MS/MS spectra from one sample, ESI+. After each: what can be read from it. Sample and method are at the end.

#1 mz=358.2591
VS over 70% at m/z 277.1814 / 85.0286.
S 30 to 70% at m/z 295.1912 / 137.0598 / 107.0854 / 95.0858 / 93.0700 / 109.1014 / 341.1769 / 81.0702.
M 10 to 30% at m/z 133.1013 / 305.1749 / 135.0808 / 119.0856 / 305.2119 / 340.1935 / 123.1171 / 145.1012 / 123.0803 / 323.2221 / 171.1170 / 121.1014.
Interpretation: Ion C19H36NO5+, likely [M+NH4]+ of C19H32O5; structure open. RT = 540 s

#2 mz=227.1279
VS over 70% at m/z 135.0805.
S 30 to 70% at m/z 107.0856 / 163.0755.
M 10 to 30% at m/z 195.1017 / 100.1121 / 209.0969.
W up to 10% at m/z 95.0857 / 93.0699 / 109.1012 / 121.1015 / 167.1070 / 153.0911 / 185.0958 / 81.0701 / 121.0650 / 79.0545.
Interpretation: Ion C12H19O4+, likely [M+H]+ of C12H18O4; structure open. RT = 541 s

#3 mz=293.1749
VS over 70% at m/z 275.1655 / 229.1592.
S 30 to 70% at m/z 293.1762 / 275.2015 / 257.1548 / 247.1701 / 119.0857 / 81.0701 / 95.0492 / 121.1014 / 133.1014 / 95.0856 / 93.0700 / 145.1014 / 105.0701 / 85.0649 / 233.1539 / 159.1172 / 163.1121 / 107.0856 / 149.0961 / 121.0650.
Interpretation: The ion is C17H25O4+. RT = 544 s

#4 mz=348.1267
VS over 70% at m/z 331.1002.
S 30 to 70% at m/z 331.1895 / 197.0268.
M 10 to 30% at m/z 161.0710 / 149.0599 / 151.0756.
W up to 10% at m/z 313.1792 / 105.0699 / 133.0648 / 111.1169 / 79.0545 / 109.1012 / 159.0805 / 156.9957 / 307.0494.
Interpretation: Likely 4,4'-Sulfonylbis[2-(prop-2-en-1-yl)phenol], C=CCc1cc(S(=O)(=O)c2ccc(O)c(CC=C)c2)ccc1O or a close isomer (C18H18O4S, [M+NH4]+). RT = 546 s.
Structure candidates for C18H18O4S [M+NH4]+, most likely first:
  0.10 4,4'-Sulfonylbis[2-(prop-2-en-1-yl)phenol], C=CCc1cc(S(=O)(=O)c2ccc(O)c(CC=C)c2)ccc1O
  0.08 1-prop-2-enoxy-4-(4-prop-2-enoxyphenyl)sulfonylbenzene, C=CCOc1ccc(S(=O)(=O)c2ccc(OCC=C)cc2)cc1
  0.82 not listed

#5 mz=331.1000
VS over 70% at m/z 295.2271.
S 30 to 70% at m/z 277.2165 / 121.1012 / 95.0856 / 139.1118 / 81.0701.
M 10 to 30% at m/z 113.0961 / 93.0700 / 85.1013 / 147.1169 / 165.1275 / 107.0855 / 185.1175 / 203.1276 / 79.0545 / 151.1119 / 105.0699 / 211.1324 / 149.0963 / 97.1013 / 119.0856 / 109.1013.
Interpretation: The ion is C18H19O4S+. A better scan would help confirm this. RT = 547 s

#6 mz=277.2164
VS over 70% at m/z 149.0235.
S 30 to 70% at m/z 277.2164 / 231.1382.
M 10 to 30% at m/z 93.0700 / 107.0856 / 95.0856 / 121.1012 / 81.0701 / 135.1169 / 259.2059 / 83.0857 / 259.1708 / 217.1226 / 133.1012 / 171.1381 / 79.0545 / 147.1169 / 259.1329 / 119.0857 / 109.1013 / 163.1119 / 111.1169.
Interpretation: The ion is C18H29O2+. RT = 549 s

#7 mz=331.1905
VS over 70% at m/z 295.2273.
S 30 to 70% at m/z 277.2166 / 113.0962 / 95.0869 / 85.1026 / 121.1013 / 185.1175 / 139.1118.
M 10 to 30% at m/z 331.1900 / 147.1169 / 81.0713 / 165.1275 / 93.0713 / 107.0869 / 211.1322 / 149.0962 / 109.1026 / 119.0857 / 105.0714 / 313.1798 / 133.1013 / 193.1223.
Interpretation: The ion is C20H27O4+. RT = 557 s

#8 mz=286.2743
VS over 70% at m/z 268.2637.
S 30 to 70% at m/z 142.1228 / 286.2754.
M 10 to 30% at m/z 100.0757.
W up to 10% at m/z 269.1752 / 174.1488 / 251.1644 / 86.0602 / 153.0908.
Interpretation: Ion C17H36NO2+, likely [M+H]+ of C17H35NO2; structure open. A better scan would help confirm this. RT = 560 s

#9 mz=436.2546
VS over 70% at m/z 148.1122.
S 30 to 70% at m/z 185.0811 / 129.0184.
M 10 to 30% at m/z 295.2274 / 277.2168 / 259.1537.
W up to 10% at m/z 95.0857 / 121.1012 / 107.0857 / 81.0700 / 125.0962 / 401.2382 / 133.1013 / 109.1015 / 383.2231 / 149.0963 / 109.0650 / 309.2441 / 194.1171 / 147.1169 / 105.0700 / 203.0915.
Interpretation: The ion is C20H38NO9+. A better scan would help confirm this. RT = 561 s

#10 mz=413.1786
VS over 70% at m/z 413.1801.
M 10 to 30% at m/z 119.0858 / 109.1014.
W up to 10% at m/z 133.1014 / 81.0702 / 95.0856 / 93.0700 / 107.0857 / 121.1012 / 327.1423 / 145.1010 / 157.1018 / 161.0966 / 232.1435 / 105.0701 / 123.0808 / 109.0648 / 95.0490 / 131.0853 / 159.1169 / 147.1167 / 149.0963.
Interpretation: Ion C18H30NaO9+, likely [M+Na]+ of C18H30O9; structure open. Likely class: Carboxylic acids and derivatives. This ion alone may not settle the call. RT = 563 s

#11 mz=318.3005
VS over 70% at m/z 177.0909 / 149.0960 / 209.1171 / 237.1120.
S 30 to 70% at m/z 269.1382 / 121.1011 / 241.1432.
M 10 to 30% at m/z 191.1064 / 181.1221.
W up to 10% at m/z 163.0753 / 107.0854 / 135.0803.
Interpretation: The ion is C18H40NO3+. This ion alone may not settle the call. Much of the strong signal is not assigned to this ion. RT = 573 s

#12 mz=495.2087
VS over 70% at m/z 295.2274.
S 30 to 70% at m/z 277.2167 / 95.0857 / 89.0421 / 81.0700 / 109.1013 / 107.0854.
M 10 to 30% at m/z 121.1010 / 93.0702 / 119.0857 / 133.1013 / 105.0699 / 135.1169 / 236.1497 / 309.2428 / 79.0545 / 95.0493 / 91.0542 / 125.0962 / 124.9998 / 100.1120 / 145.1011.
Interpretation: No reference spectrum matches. Formula: undetermined. By mass alone: 133.1013 C10H13+, 121.1010 C9H13+, 119.0857 C9H11+, 109.1013 C8H13+, 107.0854 C8H11+, 95.0857 C7H11+, 93.0702 C7H9+, 81.0700 C6H9+. RT = 577 s

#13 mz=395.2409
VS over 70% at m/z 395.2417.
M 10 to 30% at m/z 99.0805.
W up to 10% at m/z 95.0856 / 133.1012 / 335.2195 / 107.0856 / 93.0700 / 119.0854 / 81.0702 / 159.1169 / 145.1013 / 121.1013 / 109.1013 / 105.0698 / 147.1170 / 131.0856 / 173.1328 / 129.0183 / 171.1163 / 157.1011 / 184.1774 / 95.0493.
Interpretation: Ion C20H36NaO6+, likely [M+Na]+ of C20H36O6; structure open. RT = 584 s

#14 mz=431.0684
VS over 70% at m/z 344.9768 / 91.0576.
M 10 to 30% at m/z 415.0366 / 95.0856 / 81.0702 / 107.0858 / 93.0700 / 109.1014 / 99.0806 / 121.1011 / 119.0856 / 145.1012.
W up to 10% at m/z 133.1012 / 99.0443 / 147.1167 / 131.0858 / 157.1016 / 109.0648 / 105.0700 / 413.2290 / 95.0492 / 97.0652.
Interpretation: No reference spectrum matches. Formula: undetermined. By mass alone: 121.1011 C9H13+, 119.0856 C9H11+, 109.1014 C8H13+, 107.0858 C8H11+, 99.0806 C6H11O+, 95.0856 C7H11+, 93.0700 C7H9+, 81.0702 C6H9+. RT = 585 s

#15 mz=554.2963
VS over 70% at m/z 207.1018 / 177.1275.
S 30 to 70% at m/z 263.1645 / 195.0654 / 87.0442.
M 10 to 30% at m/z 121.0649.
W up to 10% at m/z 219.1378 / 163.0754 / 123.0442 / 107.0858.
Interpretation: Ion C28H44NO10+, likely [M+NH4]+ of C28H40O10; structure open. RT = 585 s

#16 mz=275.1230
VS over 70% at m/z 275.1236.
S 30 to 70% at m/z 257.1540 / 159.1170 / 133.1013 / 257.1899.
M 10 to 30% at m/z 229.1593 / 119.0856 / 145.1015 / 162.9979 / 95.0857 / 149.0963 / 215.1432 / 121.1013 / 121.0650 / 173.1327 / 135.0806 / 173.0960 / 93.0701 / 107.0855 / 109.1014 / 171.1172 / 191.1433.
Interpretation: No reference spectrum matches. Formula: undetermined. By mass alone: 159.1170 C12H15+, 149.0963 C10H13O+, 145.1015 C11H13+, 133.1013 C10H13+, 121.1013 C9H13+, 121.0650 C8H9O+, 119.0856 C9H11+, 95.0857 C7H11+. RT = 587 s

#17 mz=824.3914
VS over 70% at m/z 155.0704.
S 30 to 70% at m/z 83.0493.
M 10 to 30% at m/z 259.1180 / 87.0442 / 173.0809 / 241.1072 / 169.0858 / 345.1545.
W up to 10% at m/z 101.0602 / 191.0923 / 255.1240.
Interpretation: Ion C37H62NO19+, likely [M+NH4]+ of C37H58O19; structure open. RT = 593 s.
Structure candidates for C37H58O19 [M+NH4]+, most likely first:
  0.11 COC(=O)CC(C)OC(=O)CC(C)OC(=O)CC(C)OC(=O)CC(C)OC(=O)CC(C)OC(=O)CC(C)OC(=O)CC(C)OC(=O)CC(C)OC(=O)CC(C)O (in silico)
  0.89 not listed

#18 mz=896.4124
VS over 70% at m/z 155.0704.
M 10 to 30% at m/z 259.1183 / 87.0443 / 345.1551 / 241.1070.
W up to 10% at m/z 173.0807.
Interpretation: [M+NH4]+ of C40H62O21, probably CC(O)CC(=O)OC(C)CC(=O)OC(C)CC(=O)OC(C)CC(=O)OC(C)CC(=O)OC(C)CC(=O)OC(C)CC(=O)OC(C)CC(=O)OC(C)CC(=O)OC(C)CC(=O)O. Likely class: Carboxylic acids and derivatives. RT = 594 s.
Structure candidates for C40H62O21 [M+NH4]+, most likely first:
  0.71 CC(O)CC(=O)OC(C)CC(=O)OC(C)CC(=O)OC(C)CC(=O)OC(C)CC(=O)OC(C)CC(=O)OC(C)CC(=O)OC(C)CC(=O)OC(C)CC(=O)OC(C)CC(=O)O
  0.29 not listed

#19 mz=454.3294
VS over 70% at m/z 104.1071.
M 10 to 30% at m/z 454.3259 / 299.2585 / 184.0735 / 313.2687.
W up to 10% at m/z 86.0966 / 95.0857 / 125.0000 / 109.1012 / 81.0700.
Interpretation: Likely the lipid LPC O-14:0 (C22H48NO6P, [M+H]+). RT = 595 s

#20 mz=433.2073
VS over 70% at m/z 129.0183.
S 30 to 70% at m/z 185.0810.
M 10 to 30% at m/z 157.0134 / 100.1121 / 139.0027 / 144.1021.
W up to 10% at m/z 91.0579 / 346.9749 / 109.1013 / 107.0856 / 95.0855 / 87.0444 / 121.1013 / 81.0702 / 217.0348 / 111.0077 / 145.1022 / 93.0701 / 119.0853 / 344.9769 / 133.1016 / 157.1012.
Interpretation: Ion C20H33O10+, likely [M+H]+ of C20H32O10; structure open. RT = 595 s

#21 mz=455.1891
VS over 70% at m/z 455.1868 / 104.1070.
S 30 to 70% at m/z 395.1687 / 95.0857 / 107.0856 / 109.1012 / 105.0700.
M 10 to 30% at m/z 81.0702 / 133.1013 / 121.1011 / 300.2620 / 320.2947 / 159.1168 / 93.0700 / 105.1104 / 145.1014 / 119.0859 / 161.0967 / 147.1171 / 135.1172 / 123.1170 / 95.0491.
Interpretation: Ion C20H32NaO10+, likely [M+Na]+ of C20H32O10; structure open. A better scan would help confirm this. RT = 596 s

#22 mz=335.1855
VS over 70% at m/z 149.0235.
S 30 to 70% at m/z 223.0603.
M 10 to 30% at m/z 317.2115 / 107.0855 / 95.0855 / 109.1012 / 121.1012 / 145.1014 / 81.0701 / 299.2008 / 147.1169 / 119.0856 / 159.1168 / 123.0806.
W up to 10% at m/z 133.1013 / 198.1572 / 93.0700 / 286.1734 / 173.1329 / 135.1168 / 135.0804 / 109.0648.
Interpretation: Ion formula probably C19H27O5+. RT = 596 s

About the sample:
Source given for the study: environmental samples
Mass spectrometer: Q Exactive
Study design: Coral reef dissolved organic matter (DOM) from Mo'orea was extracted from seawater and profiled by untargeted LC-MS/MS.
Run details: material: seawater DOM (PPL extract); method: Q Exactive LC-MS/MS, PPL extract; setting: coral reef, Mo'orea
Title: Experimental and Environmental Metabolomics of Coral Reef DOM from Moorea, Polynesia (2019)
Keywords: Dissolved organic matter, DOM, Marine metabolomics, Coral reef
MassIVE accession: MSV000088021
